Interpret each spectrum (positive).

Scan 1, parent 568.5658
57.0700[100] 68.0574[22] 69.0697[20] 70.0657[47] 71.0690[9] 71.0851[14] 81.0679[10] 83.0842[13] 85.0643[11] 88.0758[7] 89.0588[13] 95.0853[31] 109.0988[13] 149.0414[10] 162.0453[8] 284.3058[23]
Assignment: Ion formula probably C36H74NO3+. Retention 24.0 min.
Peaks: 57.0700 C4H9+ | 69.0697 C5H9+ | 70.0657 C4H8N+ | 71.0851 C5H11+ | 85.0643 C5H9O+ | 88.0758 C4H10NO+ | 95.0853 C7H11+
Structure candidates for C36H70O3 [M+NH4]+, most likely first: 17% octadecanoyl octadecanoate, CCCCCCCCCCCCCCCCCC(=O)OC(=O)CCCCCCCCCCCCCCCCC | 83% something else

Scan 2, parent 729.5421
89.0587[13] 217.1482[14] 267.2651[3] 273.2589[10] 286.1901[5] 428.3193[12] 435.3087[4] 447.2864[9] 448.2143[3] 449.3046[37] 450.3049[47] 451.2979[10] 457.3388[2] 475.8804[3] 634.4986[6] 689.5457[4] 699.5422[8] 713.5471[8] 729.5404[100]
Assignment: Ion formula probably C41H78O8P+. A better scan would help confirm this. Retention 24.0 min.

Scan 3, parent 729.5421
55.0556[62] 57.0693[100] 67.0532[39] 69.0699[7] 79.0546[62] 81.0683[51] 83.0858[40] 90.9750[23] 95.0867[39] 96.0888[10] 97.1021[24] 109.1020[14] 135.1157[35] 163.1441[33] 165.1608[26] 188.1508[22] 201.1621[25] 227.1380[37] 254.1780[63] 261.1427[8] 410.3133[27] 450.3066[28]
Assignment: Ion C41H78O8P+, likely [M+H]+ of C41H77O8P; structure open. Retention 24.0 min.

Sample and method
Organism or sample type: Tolypocladium inflatum
Instrument: 6545 Q-TOF LC/MS
Preparation in this study: Fungal extracts were prefractionated and further separated by HPLC; fractions analysed on an Agilent 6545 Q-TOF LC/MS.
Project: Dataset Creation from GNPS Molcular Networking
